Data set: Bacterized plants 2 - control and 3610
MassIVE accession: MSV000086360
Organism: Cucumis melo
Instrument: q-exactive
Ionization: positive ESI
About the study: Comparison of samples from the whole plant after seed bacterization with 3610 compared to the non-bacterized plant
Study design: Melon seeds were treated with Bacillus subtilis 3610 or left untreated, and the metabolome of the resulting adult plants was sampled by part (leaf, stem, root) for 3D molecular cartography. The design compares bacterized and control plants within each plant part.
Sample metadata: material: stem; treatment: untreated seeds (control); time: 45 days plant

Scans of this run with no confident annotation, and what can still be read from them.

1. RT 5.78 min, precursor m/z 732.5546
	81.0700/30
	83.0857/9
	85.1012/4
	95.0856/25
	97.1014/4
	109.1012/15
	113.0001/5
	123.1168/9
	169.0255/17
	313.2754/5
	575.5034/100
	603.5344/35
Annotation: Ion C40H79NO8P+, likely [M+NH4]+ of C40H75O8P; structure open. Estimated probability 0.98.
Possible structures for C40H75O8P [M+NH4]+ (probability): CCCCCC=CCC=CCCCCCCCC(=O)OC(COC(=O)CCCCCCCCCCCCCCC)COP(=O)(O)OCCC (0.30) | CCCCCC=CCC=CCCCCCCCCCC(=O)OC(COC(=O)CCCCCCCCCCCCCCC)COP(=O)(O)OC (0.15) | CCCCCCCCC=CCCCCCCCC(=O)OCC(COP(=O)(O)OC)OC(=O)CCCCCCCC=CCCCCCCCC (0.12) | other (0.43)
Fragment ions: 81.0700 = C6H9+ | 83.0857 = C6H11+ | 85.1012 = C6H13+ | 95.0856 = C7H11+ | 97.1014 = C7H13+ | 109.1012 = C8H13+ | 113.0001 = CH6O4P+ | 123.1168 = C9H15+ | 169.0255 = C4H10O5P+ | 313.2754 = C19H37O3+ | 575.5034 = C37H67O4+ (C3H12NO4P lost) | 603.5344 = C39H71O4+ (CH8NO4P lost)

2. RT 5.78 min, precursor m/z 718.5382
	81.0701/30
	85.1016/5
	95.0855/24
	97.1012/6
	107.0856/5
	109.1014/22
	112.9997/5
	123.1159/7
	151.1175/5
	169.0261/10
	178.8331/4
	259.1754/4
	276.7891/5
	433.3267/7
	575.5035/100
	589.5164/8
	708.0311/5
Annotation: [M+NH4]+ of C39H73O8P; a weak lead is 1-palmitoyl-2-linoleoyl-glycero-3-phosphoethanol, CCCCCC=CCC=CCCCCCCCC(=O)OC(COC(=O)CCCCCCCCCCCCCCC)COP(=O)(O)OCC or something close to it. Estimated probability 0.64.
Possible structures for C39H73O8P [M+NH4]+ (probability): 1-palmitoyl-2-linoleoyl-glycero-3-phosphoethanol, CCCCCC=CCC=CCCCCCCCC(=O)OC(COC(=O)CCCCCCCCCCCCCCC)COP(=O)(O)OCC (0.64) | CCCCCC=CCC=CCCCCCCCC(=O)OCC(COP(=O)(O)OCC)OC(=O)CCCCCCCCCCCCCCC (0.10) | CCCCCCCC=CCCCCCCCC(=O)OCC(COP(=O)(O)OCC)OC(=O)CCCCCCCC=CCCCCCCC (0.03) | other (0.23)
Fragment ions: 81.0701 = C6H9+ | 85.1016 = C6H13+ | 95.0855 = C7H11+ | 97.1012 = C7H13+ | 107.0856 = C8H11+ | 109.1014 = C8H13+ | 112.9997 = CH6O4P+ | 123.1159 = C9H15+ | 169.0261 = C4H10O5P+ | 575.5035 = C37H67O4+ (C2H10NO4P lost) | 589.5164 = C38H69O4+ (CH8NO4P lost)

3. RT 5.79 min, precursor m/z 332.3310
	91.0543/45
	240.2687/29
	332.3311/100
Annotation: [M]+ of C23H42N; a weak lead is Benzyl-dimethyl-tetradecylammonium, CCCCCCCCCCCCCC[N+](C)(C)Cc1ccccc1 or something close to it. Likely class: Benzene and substituted derivatives. Estimated probability 0.63.
Possible structures (probability): Benzyl-dimethyl-tetradecylammonium, CCCCCCCCCCCCCC[N+](C)(C)Cc1ccccc1 as [M]+ (0.63) | Piptamine(antibiotic), CCCCCCCCCCCCCCCN(C)Cc1ccccc1 as [M+H]+ (0.04) | N-benzylhexadecan-1-amine, CCCCCCCCCCCCCCCCNCc1ccccc1 as [M+H]+ (0.04) | other (0.29)
Fragment ions: 91.0543 = C7H7+ | 240.2687 = C16H34N+ (C7H8 lost) | 332.3311 = precursor

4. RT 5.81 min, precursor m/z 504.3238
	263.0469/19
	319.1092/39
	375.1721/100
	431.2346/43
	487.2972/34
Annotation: [M+NH4]+ of C29H43O4P; best candidate, uncertain: CC(C)(C)c1cc2c(c(C(C)(C)C)c1)OP(=O)(O)Oc1c(cc(C(C)(C)C)cc1C(C)(C)C)C2. Estimated probability 0.63.
Possible structures for C29H43O4P [M+NH4]+ (probability): CC(C)(C)c1cc2c(c(C(C)(C)C)c1)OP(=O)(O)Oc1c(cc(C(C)(C)C)cc1C(C)(C)C)C2 (0.63) | other (0.37)
Fragment ions: 263.0469 = C13H12O4P+ | 319.1092 = C17H20O4P+ (C12H27N lost) | 375.1721 = C21H28O4P+ (C8H19N lost) | 431.2346 = C25H36O4P+ (C4H11N lost) | 487.2972 = C29H44O4P+ (NH3 lost)

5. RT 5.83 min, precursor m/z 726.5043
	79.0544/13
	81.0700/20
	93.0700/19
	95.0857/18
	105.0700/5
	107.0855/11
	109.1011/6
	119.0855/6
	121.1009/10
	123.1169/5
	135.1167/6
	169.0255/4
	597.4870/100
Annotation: [M+NH4]+ of C40H69O8P; a weak lead is CCC=CCC=CCC=CCCCCCCCC(=O)OC(COC(=O)CCCCCCCC=CCC=CCCCCC)COP(=O)(O)OC or something close to it. Estimated probability 0.65.
Possible structures for C40H69O8P [M+NH4]+ (probability): CCC=CCC=CCC=CCCCCCCCC(=O)OC(COC(=O)CCCCCCCC=CCC=CCCCCC)COP(=O)(O)OC (0.65) | CCC=CCC=CCC=CCCCCCCCCCC(=O)OC(COC(=O)CCCCCCCC=CCC=CCCC)COP(=O)(O)OC (0.04) | other (0.31)
Fragment ions: 79.0544 = C6H7+ | 81.0700 = C6H9+ | 93.0700 = C7H9+ | 95.0857 = C7H11+ | 105.0700 = C8H9+ | 107.0855 = C8H11+ | 109.1011 = C8H13+ | 119.0855 = C9H11+ | 121.1009 = C9H13+ | 123.1169 = C9H15+ | 135.1167 = C10H15+ | 169.0255 = C4H10O5P+

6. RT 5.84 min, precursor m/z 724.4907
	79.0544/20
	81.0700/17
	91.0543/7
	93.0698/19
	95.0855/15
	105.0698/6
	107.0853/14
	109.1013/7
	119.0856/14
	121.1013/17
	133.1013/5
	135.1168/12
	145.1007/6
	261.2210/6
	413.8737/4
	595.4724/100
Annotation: [M+NH4]+ of C40H67O8P; probably CCC=CCC=CCC=CCCCCCCCC(=O)OCC(COP(=O)(O)OC)OC(=O)CCCCCCCC=CCC=CCC=CCC or a near isomer. Estimated probability 0.79.
Possible structures for C40H67O8P [M+NH4]+ (probability): CCC=CCC=CCC=CCCCCCCCC(=O)OCC(COP(=O)(O)OC)OC(=O)CCCCCCCC=CCC=CCC=CCC (0.79) | other (0.21)
Fragment ions: 79.0544 = C6H7+ | 81.0700 = C6H9+ | 91.0543 = C7H7+ | 93.0698 = C7H9+ | 95.0855 = C7H11+ | 105.0698 = C8H9+ | 107.0853 = C8H11+ | 109.1013 = C8H13+ | 119.0856 = C9H11+ | 121.1013 = C9H13+ | 133.1013 = C10H13+ | 135.1168 = C10H15+ | 145.1007 = C11H13+ | 261.2210 = C18H29O+

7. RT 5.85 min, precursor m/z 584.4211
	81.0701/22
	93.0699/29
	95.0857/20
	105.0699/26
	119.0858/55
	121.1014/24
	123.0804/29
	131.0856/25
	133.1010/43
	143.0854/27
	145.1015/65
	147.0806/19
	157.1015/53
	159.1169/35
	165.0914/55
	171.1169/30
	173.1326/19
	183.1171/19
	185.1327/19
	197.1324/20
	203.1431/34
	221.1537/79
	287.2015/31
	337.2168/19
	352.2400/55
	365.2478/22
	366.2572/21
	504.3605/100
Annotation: Low-mass fragments fit 173.1326 C13H17+, 171.1169 C13H15+, 159.1169 C12H15+, 157.1015 C12H13+, 145.1015 C11H13+, 143.0854 C11H11+, 133.1010 C10H13+, 131.0856 C10H11+, 121.1014 C9H13+, 119.0858 C9H11+, 105.0699 C8H9+, 95.0857 C7H11+, 93.0699 C7H9+, 81.0701 C6H9+.

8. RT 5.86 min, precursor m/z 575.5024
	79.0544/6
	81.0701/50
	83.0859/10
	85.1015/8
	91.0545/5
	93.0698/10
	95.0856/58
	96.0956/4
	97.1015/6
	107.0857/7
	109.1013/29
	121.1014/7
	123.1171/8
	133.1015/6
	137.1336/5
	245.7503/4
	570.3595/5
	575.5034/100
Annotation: Ion formula probably C37H67O4+. The call may need more than this one scan. Estimated probability 0.70.
Fragment ions: 79.0544 = C6H7+ | 81.0701 = C6H9+ | 83.0859 = C6H11+ | 85.1015 = C6H13+ | 91.0545 = C7H7+ | 93.0698 = C7H9+ | 95.0856 = C7H11+ | 97.1015 = C7H13+ | 107.0857 = C8H11+ | 109.1013 = C8H13+ | 121.1014 = C9H13+ | 123.1171 = C9H15+ | 133.1015 = C10H13+ | 575.5034 = precursor

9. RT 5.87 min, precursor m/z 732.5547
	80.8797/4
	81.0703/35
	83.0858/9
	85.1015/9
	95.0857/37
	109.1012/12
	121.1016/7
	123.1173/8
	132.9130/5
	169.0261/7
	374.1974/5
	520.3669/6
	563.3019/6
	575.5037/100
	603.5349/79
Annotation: Ion C40H79NO8P+, likely [M+NH4]+ of C40H75O8P; structure open. Likely class: Glycerophospholipids. Estimated probability 0.96.
Possible structures for C40H75O8P [M+NH4]+ (probability): CCCCCC=CCC=CCCCCCCCC(=O)OC(COC(=O)CCCCCCCCCCCCCCC)COP(=O)(O)OCCC (0.30) | CCCCCC=CCC=CCCCCCCCCCC(=O)OC(COC(=O)CCCCCCCCCCCCCCC)COP(=O)(O)OC (0.15) | CCCCCCCCC=CCCCCCCCC(=O)OCC(COP(=O)(O)OC)OC(=O)CCCCCCCC=CCCCCCCCC (0.12) | other (0.43)
Fragment ions: 81.0703 = C6H9+ | 83.0858 = C6H11+ | 85.1015 = C6H13+ | 95.0857 = C7H11+ | 109.1012 = C8H13+ | 121.1016 = C9H13+ | 123.1173 = C9H15+ | 169.0261 = C4H10O5P+ | 575.5037 = C37H67O4+ (C3H12NO4P lost) | 603.5349 = C39H71O4+ (CH8NO4P lost)

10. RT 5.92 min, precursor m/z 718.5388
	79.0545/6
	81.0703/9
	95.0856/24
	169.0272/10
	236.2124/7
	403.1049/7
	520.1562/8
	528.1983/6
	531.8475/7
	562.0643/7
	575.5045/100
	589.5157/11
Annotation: [M+NH4]+ of C39H73O8P; a weak lead is 1-palmitoyl-2-linoleoyl-glycero-3-phosphoethanol, CCCCCC=CCC=CCCCCCCCC(=O)OC(COC(=O)CCCCCCCCCCCCCCC)COP(=O)(O)OCC or something close to it. Likely class: Glycerophospholipids. Estimated probability 0.62.
Possible structures for C39H73O8P [M+NH4]+ (probability): 1-palmitoyl-2-linoleoyl-glycero-3-phosphoethanol, CCCCCC=CCC=CCCCCCCCC(=O)OC(COC(=O)CCCCCCCCCCCCCCC)COP(=O)(O)OCC (0.62) | CCCCCC=CCC=CCCCCCCCC(=O)OCC(COP(=O)(O)OCC)OC(=O)CCCCCCCCCCCCCCC (0.10) | CCCCCCCC=CCCCCCCCC(=O)OCC(COP(=O)(O)OCC)OC(=O)CCCCCCCC=CCCCCCCC (0.03) | other (0.25)
Fragment ions: 79.0545 = C6H7+ | 81.0703 = C6H9+ | 95.0856 = C7H11+ | 575.5045 = C37H67O4+ (C2H10NO4P lost) | 589.5157 = C38H69O4+ (CH8NO4P lost)

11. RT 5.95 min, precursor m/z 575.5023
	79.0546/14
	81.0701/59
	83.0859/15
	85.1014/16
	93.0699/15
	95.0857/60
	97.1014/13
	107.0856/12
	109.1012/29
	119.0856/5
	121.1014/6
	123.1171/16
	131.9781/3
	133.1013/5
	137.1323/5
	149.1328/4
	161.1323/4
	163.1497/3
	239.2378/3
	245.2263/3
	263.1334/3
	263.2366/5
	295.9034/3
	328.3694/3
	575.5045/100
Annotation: Formula candidates: C37H67O4+, score 0.83. If C37H67O4+: fragments: 263.2366 C18H31O+, 245.2263 C18H29+, 239.2378 C16H31O+, 161.1323 C12H17+, 149.1328 C11H17+, 137.1323 C10H17+, 133.1013 C10H13+, 123.1171 C9H15+, 121.1014 C9H13+, 119.0856 C9H11+, 109.1012 C8H13+, 107.0856 C8H11+, 97.1014 C7H13+, 95.0857 C7H11+, 93.0699 C7H9+, 85.1014 C6H13+, 83.0859 C6H11+, 81.0701 C6H9+, 79.0546 C6H7+.

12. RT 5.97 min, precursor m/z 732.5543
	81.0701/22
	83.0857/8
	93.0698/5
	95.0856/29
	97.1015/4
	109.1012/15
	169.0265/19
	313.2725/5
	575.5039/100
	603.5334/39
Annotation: Ion C40H79NO8P+, likely [M+NH4]+ of C40H75O8P; structure open. Estimated probability 0.97.
Possible structures for C40H75O8P [M+NH4]+ (probability): CCCCCC=CCC=CCCCCCCCC(=O)OC(COC(=O)CCCCCCCCCCCCCCC)COP(=O)(O)OCCC (0.30) | CCCCCC=CCC=CCCCCCCCCCC(=O)OC(COC(=O)CCCCCCCCCCCCCCC)COP(=O)(O)OC (0.15) | CCCCCCCCC=CCCCCCCCC(=O)OCC(COP(=O)(O)OC)OC(=O)CCCCCCCC=CCCCCCCCC (0.12) | other (0.43)
Fragment ions: 81.0701 = C6H9+ | 83.0857 = C6H11+ | 93.0698 = C7H9+ | 95.0856 = C7H11+ | 97.1015 = C7H13+ | 109.1012 = C8H13+ | 169.0265 = C4H10O5P+ | 313.2725 = C19H37O3+ | 575.5039 = C37H67O4+ (C3H12NO4P lost) | 603.5334 = C39H71O4+ (CH8NO4P lost)

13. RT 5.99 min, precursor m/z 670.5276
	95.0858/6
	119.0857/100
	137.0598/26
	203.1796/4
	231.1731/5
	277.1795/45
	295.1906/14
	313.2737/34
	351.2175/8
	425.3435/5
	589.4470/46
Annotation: Low-mass fragments fit 119.0857 C9H11+, 95.0858 C7H11+. Formula candidates: C38H72NO8+, score 0.47.

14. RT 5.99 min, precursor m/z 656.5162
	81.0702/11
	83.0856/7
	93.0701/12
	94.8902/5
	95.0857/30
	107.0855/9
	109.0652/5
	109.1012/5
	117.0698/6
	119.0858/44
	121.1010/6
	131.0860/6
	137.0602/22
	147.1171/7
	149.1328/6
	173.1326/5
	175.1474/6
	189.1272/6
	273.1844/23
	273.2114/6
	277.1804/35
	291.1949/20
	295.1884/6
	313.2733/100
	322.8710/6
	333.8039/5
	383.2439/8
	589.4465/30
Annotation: Low-mass fragments fit 173.1326 C13H17+, 149.1328 C11H17+, 147.1171 C11H15+, 131.0860 C10H11+, 121.1010 C9H13+, 119.0858 C9H11+, 117.0698 C9H9+, 109.1012 C8H13+, 109.0652 C7H9O+, 107.0855 C8H11+, 95.0857 C7H11+, 93.0701 C7H9+, 83.0856 C6H11+, 81.0702 C6H9+.

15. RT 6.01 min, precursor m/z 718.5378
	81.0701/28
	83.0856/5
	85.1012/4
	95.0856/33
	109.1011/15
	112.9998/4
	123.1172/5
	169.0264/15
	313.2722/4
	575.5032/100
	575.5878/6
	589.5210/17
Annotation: [M+NH4]+ of C39H73O8P; a weak lead is 1-palmitoyl-2-linoleoyl-glycero-3-phosphoethanol, CCCCCC=CCC=CCCCCCCCC(=O)OC(COC(=O)CCCCCCCCCCCCCCC)COP(=O)(O)OCC or something close to it. Estimated probability 0.64.
Possible structures for C39H73O8P [M+NH4]+ (probability): 1-palmitoyl-2-linoleoyl-glycero-3-phosphoethanol, CCCCCC=CCC=CCCCCCCCC(=O)OC(COC(=O)CCCCCCCCCCCCCCC)COP(=O)(O)OCC (0.64) | CCCCCC=CCC=CCCCCCCCC(=O)OCC(COP(=O)(O)OCC)OC(=O)CCCCCCCCCCCCCCC (0.10) | CCCCCCCC=CCCCCCCCC(=O)OCC(COP(=O)(O)OCC)OC(=O)CCCCCCCC=CCCCCCCC (0.03) | other (0.23)
Fragment ions: 81.0701 = C6H9+ | 83.0856 = C6H11+ | 85.1012 = C6H13+ | 95.0856 = C7H11+ | 109.1011 = C8H13+ | 112.9998 = CH6O4P+ | 123.1172 = C9H15+ | 169.0264 = C4H10O5P+ | 313.2722 = C19H37O3+ | 575.5032 = C37H67O4+ (C2H10NO4P lost) | 589.5210 = C38H69O4+ (CH8NO4P lost)

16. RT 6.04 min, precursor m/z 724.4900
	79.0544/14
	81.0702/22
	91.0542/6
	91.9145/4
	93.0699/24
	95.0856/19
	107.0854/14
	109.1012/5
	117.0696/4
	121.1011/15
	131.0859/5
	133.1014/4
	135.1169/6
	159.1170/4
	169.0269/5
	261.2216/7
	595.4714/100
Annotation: [M+NH4]+ of C40H67O8P; probably CCC=CCC=CCC=CCCCCCCCC(=O)OCC(COP(=O)(O)OC)OC(=O)CCCCCCCC=CCC=CCC=CCC or a near isomer. Estimated probability 0.79.
Possible structures for C40H67O8P [M+NH4]+ (probability): CCC=CCC=CCC=CCCCCCCCC(=O)OCC(COP(=O)(O)OC)OC(=O)CCCCCCCC=CCC=CCC=CCC (0.79) | other (0.21)
Fragment ions: 79.0544 = C6H7+ | 81.0702 = C6H9+ | 91.0542 = C7H7+ | 93.0699 = C7H9+ | 95.0856 = C7H11+ | 107.0854 = C8H11+ | 109.1012 = C8H13+ | 117.0696 = C9H9+ | 121.1011 = C9H13+ | 131.0859 = C10H11+ | 133.1014 = C10H13+ | 135.1169 = C10H15+ | 159.1170 = C12H15+ | 169.0269 = C4H10O5P+ | 261.2216 = C18H29O+

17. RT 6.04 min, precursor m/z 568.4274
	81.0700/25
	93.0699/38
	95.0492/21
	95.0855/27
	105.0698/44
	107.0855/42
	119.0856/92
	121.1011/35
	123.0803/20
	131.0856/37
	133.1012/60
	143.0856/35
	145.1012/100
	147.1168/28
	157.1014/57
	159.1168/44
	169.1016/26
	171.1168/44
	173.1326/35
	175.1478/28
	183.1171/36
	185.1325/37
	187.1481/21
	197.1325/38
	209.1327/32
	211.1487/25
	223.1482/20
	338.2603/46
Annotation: Low-mass fragments fit 173.1326 C13H17+, 171.1168 C13H15+, 169.1016 C13H13+, 159.1168 C12H15+, 157.1014 C12H13+, 147.1168 C11H15+, 145.1012 C11H13+, 143.0856 C11H11+, 133.1012 C10H13+, 131.0856 C10H11+, 121.1011 C9H13+, 119.0856 C9H11+, 107.0855 C8H11+, 105.0698 C8H9+, 95.0855 C7H11+, 93.0699 C7H9+, 81.0700 C6H9+. Formula candidates: C36H59NO2P+, score 0.10.

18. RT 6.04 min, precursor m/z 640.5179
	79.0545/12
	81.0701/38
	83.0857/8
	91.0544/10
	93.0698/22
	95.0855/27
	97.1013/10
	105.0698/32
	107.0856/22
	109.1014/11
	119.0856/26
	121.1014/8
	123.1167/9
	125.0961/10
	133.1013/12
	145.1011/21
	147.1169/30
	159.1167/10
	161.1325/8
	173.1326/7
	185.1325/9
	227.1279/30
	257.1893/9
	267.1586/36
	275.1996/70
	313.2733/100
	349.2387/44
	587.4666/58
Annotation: Ion formula probably C37H70NO7+.
Fragment ions: 79.0545 = C6H7+ | 81.0701 = C6H9+ | 83.0857 = C6H11+ | 91.0544 = C7H7+ | 93.0698 = C7H9+ | 95.0855 = C7H11+ | 97.1013 = C7H13+ | 105.0698 = C8H9+ | 107.0856 = C8H11+ | 109.1014 = C8H13+ | 119.0856 = C9H11+ | 121.1014 = C9H13+ | 123.1167 = C9H15+ | 125.0961 = C8H13O+ | 133.1013 = C10H13+ | 145.1011 = C11H13+ | 147.1169 = C11H15+ | 159.1167 = C12H15+ | 161.1325 = C12H17+ | 173.1326 = C13H17+ | 185.1325 = C14H17+ | 227.1279 = C12H19O4+ | 257.1893 = C18H25O+ | 267.1586 = C15H23O4+ | 275.1996 = C18H27O2+ | 313.2733 = C19H37O3+ | 349.2387 = C21H33O4+ | 587.4666 = C37H63O5+ (2 H2O + NH3 lost)

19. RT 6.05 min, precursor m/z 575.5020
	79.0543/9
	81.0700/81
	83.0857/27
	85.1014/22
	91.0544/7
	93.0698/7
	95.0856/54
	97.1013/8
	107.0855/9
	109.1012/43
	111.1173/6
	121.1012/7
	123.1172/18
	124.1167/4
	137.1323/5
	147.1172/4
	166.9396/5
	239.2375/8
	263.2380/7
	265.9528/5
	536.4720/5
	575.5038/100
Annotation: Formula candidates: C37H67O4+, score 0.62. If C37H67O4+: fragments: 263.2380 C18H31O+, 239.2375 C16H31O+, 147.1172 C11H15+, 137.1323 C10H17+, 123.1172 C9H15+, 121.1012 C9H13+, 111.1173 C8H15+, 109.1012 C8H13+, 107.0855 C8H11+, 97.1013 C7H13+, 95.0856 C7H11+, 93.0698 C7H9+, 91.0544 C7H7+, 85.1014 C6H13+, 83.0857 C6H11+, 81.0700 C6H9+, 79.0543 C6H7+.
